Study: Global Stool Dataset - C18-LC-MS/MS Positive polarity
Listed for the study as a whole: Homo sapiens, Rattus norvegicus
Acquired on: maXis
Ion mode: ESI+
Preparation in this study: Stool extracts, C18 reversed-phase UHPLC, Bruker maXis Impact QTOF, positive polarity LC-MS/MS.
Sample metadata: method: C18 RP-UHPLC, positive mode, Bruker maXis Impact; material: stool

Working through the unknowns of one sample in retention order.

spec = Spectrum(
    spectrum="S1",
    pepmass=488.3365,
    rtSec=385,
    peak_list=[(121.064, 0.216, "C8H9O+"), (121.100, 0.184, "C9H13+"), (135.079, 0.377, "C9H11O+"), (147.079, 0.234, "C10H11O+"), (147.116, 0.205, "C11H15+"), (159.117, 0.193, "C12H15+"), (161.097, 0.257, "C11H13O+"), (161.132, 0.529, "C12H17+"), (165.090, 0.231, "C10H13O2+"), (168.100, 0.178, "C9H14NO2+"), (169.105, 0.195), (173.134, 0.184), (180.100, 0.275, "C10H14NO2+"), (255.211, 0.618, "C19H27+"), (271.205, 0.938, "C19H27O+"), (273.218, 1.000, "C19H29O+"), (381.275, 0.495, "C26H37O2+"), (383.296, 0.241, "C26H39O2+"), (410.303, 0.492, "C27H40NO2+"), (411.301, 0.291), (412.317, 0.542), (428.315, 0.842, "C27H42NO3+"), (429.317, 0.413), (430.327, 0.624, "C27H44NO3+"), (443.321, 0.250), (471.331, 0.195), (472.337, 0.432), (488.335, 0.598, "C29H46NO5+ (precursor)")]
)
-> [M+H]+ of C29H45NO5; a weak lead is CC(=O)OC1CCC2(C)C(CCC3C2CCC2(C)C3CC3OC4(OCC(C)CC4=NO)C(C)C32)C1 or something close to it. Likely class: Steroids and steroid derivatives.
Structure candidates for C29H45NO5 [M+H]+, most likely first: CC(=O)OC1CCC2(C)C(CCC3C2CCC2(C)C3CC3OC4(OCC(C)CC4=NO)C(C)C32)C1 (0.16); CC(=O)OC1CCC2(C)C(CCC3C2CCC2(C)C3CC3OC4(CC(C)CO4)C(=NO)C(C)C32)C1 (0.04); not listed (0.80)

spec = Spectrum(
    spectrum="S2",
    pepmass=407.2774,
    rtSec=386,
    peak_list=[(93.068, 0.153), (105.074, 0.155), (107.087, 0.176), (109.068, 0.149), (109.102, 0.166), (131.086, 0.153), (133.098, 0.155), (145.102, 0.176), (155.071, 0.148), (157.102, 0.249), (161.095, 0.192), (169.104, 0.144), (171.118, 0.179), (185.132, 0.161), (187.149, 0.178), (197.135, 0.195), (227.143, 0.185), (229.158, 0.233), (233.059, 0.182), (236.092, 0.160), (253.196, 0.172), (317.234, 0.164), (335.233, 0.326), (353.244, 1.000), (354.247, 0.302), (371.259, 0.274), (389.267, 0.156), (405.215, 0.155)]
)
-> Likely 3-Dehydrocholic acid, CC(CCC(=O)O)C1CCC2C3C(O)CC4CC(=O)CCC4(C)C3CC(O)C12C or a close isomer (C24H38O5, [M+H]+).

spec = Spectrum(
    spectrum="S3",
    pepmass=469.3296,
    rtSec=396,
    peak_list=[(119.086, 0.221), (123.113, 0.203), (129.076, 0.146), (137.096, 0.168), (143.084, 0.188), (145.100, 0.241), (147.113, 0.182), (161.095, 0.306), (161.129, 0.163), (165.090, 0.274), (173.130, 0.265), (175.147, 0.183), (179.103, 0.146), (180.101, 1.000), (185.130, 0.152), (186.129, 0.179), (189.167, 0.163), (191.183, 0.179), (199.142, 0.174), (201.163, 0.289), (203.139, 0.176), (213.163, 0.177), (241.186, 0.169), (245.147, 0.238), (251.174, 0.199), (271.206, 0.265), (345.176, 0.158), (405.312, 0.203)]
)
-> Composition C30H45O4+; not identified further. This scan alone may not settle the call. Much of the strong signal is not assigned to this ion.

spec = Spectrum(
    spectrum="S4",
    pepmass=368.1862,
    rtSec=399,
    peak_list=[(91.056, 0.129, "C4H11S+"), (105.070, 0.174, "C8H9+"), (117.068, 0.117), (119.086, 0.144, "C9H11+"), (127.041, 0.110), (128.019, 0.107), (131.014, 0.114, "C5H7O2S+"), (131.083, 0.102), (132.010, 1.000, "C4H6NO2S+"), (133.098, 0.246), (145.100, 0.179, "C11H13+"), (146.026, 0.167, "C5H8NO2S+"), (151.057, 0.117, "C9H11S+"), (160.042, 0.115, "C6H10NO2S+"), (180.095, 0.154), (204.169, 0.207), (213.160, 0.103), (219.118, 0.178, "C17H15+"), (220.122, 0.136), (221.128, 0.138), (262.163, 0.321, "C16H24NS+"), (304.200, 0.207), (308.165, 0.849, "C17H26NO2S+"), (309.164, 0.160), (322.182, 0.357, "C18H28NO2S+"), (322.234, 0.113), (323.188, 0.109), (368.191, 0.249, "C19H30NO4S+ (precursor)")]
)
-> Ion C19H30NO4S+, likely [M+H]+ of C19H29NO4S; structure open.

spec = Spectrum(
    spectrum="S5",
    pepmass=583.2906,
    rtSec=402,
    peak_list=[(160.077, 0.102), (168.101, 0.187, "C9H14NO2+"), (178.053, 0.149), (180.099, 0.209), (211.124, 0.084), (237.160, 0.072, "C13H21N2O2+"), (244.132, 0.085, "C15H18NO2+"), (248.125, 0.074, "C9H18N3O5+"), (271.094, 0.102), (281.043, 0.074), (295.096, 0.088), (303.172, 0.084), (331.181, 0.114, "C22H23N2O+"), (436.261, 0.076), (476.279, 0.074), (510.254, 0.074), (521.289, 0.271, "C33H37N4O2+"), (522.299, 0.214), (523.268, 0.657, "C32H35N4O3+"), (524.275, 0.214), (525.274, 0.102), (541.317, 0.084), (553.319, 0.073), (565.282, 0.672, "C34H37N4O4+"), (566.284, 0.165), (581.287, 0.143), (581.348, 0.107), (583.293, 1.000)]
)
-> Ion C34H39N4O5+, likely [M+H]+ of C34H38N4O5; structure open. Likely class: Tetrapyrroles and derivatives.
Structure candidates for C34H38N4O5 [M+H]+, most likely first: C=CC1=C(C)C2=Cc3[nH]c(c(CCC(=O)O)c3C)C=C3NC(=Cc4[nH]c(c(C)c4C=C)CC1N2)C(C)(O)C31CCC(=O)O1 (0.15); CC=c1c(C)c2[nH]c1=Cc1[nH]c(c(CCC(=O)O)c1C)C=c1[nH]c(c(C)c1CCC(=O)O)=C(O)c1[nH]c(c(=CC)c1C)=C2 (in silico) (0.03); not listed (0.82)

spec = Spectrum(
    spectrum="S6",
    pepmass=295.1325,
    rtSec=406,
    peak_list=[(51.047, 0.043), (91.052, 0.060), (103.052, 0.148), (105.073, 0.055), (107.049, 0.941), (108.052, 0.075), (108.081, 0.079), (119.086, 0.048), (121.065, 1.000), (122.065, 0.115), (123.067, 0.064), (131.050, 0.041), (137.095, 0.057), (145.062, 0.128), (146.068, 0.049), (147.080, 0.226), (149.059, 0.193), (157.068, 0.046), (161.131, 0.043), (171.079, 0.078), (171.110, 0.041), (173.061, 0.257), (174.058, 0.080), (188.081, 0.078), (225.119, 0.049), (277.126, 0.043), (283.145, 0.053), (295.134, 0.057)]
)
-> Low-mass fragments fit 121.065 C8H9O+, 108.081 C7H10N+.

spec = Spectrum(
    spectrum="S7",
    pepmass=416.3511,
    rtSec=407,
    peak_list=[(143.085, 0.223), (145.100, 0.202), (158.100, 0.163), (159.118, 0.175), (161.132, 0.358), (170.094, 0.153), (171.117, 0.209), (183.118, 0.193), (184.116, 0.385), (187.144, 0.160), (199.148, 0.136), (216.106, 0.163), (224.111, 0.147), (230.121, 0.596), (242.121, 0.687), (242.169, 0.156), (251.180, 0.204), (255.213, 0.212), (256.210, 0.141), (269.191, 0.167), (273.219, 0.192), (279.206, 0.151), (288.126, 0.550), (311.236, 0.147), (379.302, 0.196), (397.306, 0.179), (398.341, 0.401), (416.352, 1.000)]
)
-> Best ion formula, uncertain: C27H46NO2+. Much of the strong signal is not assigned to this ion.

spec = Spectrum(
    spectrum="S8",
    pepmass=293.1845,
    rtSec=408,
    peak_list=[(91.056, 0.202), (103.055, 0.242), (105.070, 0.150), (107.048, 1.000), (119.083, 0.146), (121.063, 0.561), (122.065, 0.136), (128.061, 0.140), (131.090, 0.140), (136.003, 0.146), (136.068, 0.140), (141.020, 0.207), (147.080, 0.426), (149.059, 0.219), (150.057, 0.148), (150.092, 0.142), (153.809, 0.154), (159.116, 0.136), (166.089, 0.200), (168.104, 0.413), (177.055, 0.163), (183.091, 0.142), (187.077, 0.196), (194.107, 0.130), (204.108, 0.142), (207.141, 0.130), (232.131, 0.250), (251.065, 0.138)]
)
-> Candidate ion formulas, none certain: C16H25N2O3+, score 0.19. Low-mass fragments fit 159.116 C12H15+, 150.092 C9H12NO+, 105.070 C8H9+.

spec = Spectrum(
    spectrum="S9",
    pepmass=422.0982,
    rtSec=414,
    peak_list=[(124.038, 0.092, "C6H6NO2+"), (130.063, 0.139), (143.074, 0.059), (157.098, 0.080), (159.112, 0.076), (166.084, 0.079), (173.130, 0.116), (180.099, 0.117), (187.147, 0.067, "C14H19+"), (213.163, 0.068), (225.154, 0.069), (227.180, 0.067), (230.039, 0.078), (239.174, 0.055), (241.153, 0.060), (258.033, 0.289, "C14H9ClNO2+"), (259.037, 0.070), (286.025, 1.000, "C15H9ClNO3+"), (287.030, 0.235), (288.023, 0.351), (295.142, 0.355), (296.148, 0.104), (297.150, 0.059, "C19H21O3+"), (318.051, 0.168, "C16H13ClNO4+"), (320.051, 0.055, "C12H15ClNO7+"), (376.055, 0.064, "C18H15ClNO6+"), (377.058, 0.059), (385.312, 0.071)]
)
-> Likely O-Des[2-aminoethyl]-O-carboxymethyl dehydroamlodipine, CCOC(=O)c1c(COCC(=O)O)nc(C)c(C(=O)OC)c1-c1ccccc1Cl (C20H20ClNO7, [M+H]+). Likely class: Benzene and substituted derivatives.
Structure candidates for C20H20ClNO7 [M+H]+, most likely first: O-Des[2-aminoethyl]-O-carboxymethyl dehydroamlodipine, CCOC(=O)c1c(COCC(=O)O)nc(C)c(C(=O)OC)c1-c1ccccc1Cl (0.83); not listed (0.17)

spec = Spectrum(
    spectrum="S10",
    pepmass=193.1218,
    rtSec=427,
    peak_list=[(91.054, 0.482, "C7H7+"), (103.056, 0.128), (105.070, 1.000, "C8H9+"), (106.074, 0.399), (107.049, 0.185, "C7H7O+"), (107.091, 0.149), (109.066, 0.234), (115.054, 0.267, "C9H7+"), (119.019, 0.151), (119.085, 0.450, "C9H11+"), (121.064, 0.119, "C8H9O+"), (129.071, 0.185), (131.084, 0.227, "C10H11+"), (133.061, 0.198), (133.100, 0.697, "C10H13+"), (134.107, 0.155), (135.045, 0.155, "C8H7O2+"), (137.026, 0.155), (138.098, 0.139), (147.013, 0.132), (147.116, 0.732, "C11H15+"), (148.121, 0.164), (149.089, 0.133), (165.020, 0.153), (167.035, 0.153), (175.107, 0.112), (179.035, 0.267), (181.054, 0.144)]
)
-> Ion C12H17O2+, likely [M+H]+ of C12H16O2; structure open.
Structure candidates for C12H16O2 [M+H]+, most likely first: Senkyunolide A, CCCCC1OC(=O)C2=C1CCC=C2 (0.15); ibufenac, CC(C)Cc1ccc(CC(=O)O)cc1 (0.07); not listed (0.78)

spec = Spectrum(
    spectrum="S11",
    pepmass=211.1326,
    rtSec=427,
    peak_list=[(91.054, 0.231, "C7H7+"), (93.070, 0.160, "C7H9+"), (95.051, 0.118), (95.087, 0.190), (105.069, 1.000, "C8H9+"), (106.074, 0.159), (109.064, 0.115, "C7H9O+"), (117.070, 0.239, "C9H9+"), (119.086, 0.464, "C9H11+"), (121.104, 0.185), (123.077, 0.140), (131.083, 0.158), (132.087, 0.117), (133.064, 0.243, "C9H9O+"), (133.101, 0.658, "C10H13+"), (134.063, 0.117), (134.105, 0.233), (137.058, 0.142), (138.126, 0.107), (142.086, 0.139), (145.099, 0.151), (147.115, 0.800, "C11H15+"), (151.075, 0.108, "C9H11O2+"), (165.129, 0.172), (166.123, 0.103), (175.112, 0.226, "C12H15O+"), (193.119, 0.288), (194.128, 0.126)]
)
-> Ion C12H19O3+, likely [M+H]+ of C12H18O3; structure open.
Structure candidates for C12H18O3 [M+H]+, most likely first: Jasmonic acid, CCC=CCC1C(=O)CCC1CC(=O)O (0.16); not listed (0.84)

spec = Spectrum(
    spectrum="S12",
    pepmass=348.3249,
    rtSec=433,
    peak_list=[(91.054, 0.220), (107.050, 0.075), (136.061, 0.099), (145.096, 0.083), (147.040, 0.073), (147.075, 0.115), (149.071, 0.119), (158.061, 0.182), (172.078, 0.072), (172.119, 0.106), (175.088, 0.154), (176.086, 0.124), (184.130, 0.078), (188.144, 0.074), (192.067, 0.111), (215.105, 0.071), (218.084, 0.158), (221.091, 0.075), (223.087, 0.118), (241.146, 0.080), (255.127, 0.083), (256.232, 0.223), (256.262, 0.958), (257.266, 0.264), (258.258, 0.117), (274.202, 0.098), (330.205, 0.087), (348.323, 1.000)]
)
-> Best ion formula, uncertain: C23H42NO+.

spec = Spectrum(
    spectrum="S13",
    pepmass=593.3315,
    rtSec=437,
    peak_list=[(120.080, 0.028), (134.094, 0.033), (136.111, 0.163, "C9H14N+"), (155.071, 0.031), (168.066, 0.031), (180.102, 1.000, "C10H14NO2+"), (181.104, 0.090), (257.164, 0.027), (259.183, 0.070), (260.194, 0.031), (285.155, 0.029), (299.133, 0.028), (299.177, 0.131), (300.178, 0.064), (301.155, 0.219, "C17H21N2O3+"), (302.155, 0.050, "C21H20NO+"), (303.169, 0.156, "C17H23N2O3+"), (304.173, 0.062), (305.185, 0.052, "C17H25N2O3+"), (344.174, 0.042, "C22H22N3O+"), (345.178, 0.079), (346.183, 0.034), (347.159, 0.101, "C18H23N2O5+"), (424.254, 0.050), (426.278, 0.041, "C30H36NO+"), (468.245, 0.047, "C26H34N3O5+"), (470.265, 0.133), (591.430, 0.029)]
)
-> [M+H]+ of C33H44N4O6; best candidate, uncertain: Urobilinogen, CCC1=C(C)C(Cc2[nH]c(Cc3[nH]c(CC4NC(=O)C(C)=C4CC)c(C)c3CCC(=O)O)c(CCC(=O)O)c2C)NC1=O. Likely class: Tetrapyrroles and derivatives.
Structure candidates for C33H44N4O6 [M+H]+, most likely first: Urobilinogen, CCC1=C(C)C(Cc2[nH]c(Cc3[nH]c(CC4NC(=O)C(C)=C4CC)c(C)c3CCC(=O)O)c(CCC(=O)O)c2C)NC1=O (0.53); not listed (0.47)

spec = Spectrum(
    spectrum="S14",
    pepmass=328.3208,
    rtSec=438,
    peak_list=[(107.088, 0.005), (125.094, 0.007), (133.099, 0.005), (170.155, 0.067, "C10H20NO+"), (171.157, 0.006), (180.106, 0.005), (181.102, 0.005), (184.206, 0.016, "C12H26N+"), (186.148, 0.021, "C10H20NO2+"), (186.221, 0.169, "C12H28N+"), (187.152, 0.008), (187.225, 0.025), (188.164, 0.215, "C10H22NO2+"), (189.169, 0.022), (208.098, 0.006), (238.112, 0.006), (328.321, 1.000, "C20H42NO2+ (precursor)")]
)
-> Ion C20H42NO2+, likely [M]+ of C20H42NO2; structure open.
Structure candidates for C20H41NO2 [M]+, most likely first: 8-[decyl(dimethyl)azaniumyl]octanoate, CCCCCCCCCC[N+](C)(C)CCCCCCCC(=O)[O-] (0.18); not listed (0.82)

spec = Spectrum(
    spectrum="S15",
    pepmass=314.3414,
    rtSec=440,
    peak_list=[(86.092, 0.020), (95.093, 0.018), (95.118, 0.021), (131.086, 0.024), (141.078, 0.019), (142.169, 0.017), (149.135, 0.027), (157.098, 0.026), (163.076, 0.017), (167.209, 0.016), (169.091, 0.016), (171.074, 0.016), (172.171, 0.017), (174.185, 0.183, "C10H24NO+"), (174.217, 0.034), (175.185, 0.036), (184.205, 0.028, "C12H26N+"), (186.222, 0.149, "C12H28N+"), (187.228, 0.043), (193.153, 0.019), (194.161, 0.017), (214.146, 0.017), (256.069, 0.029), (257.172, 0.017), (285.065, 0.018), (287.186, 0.020), (299.231, 0.018), (314.342, 1.000, "C20H44NO+ (precursor)")]
)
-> Best ion formula, uncertain: C20H44NO+.
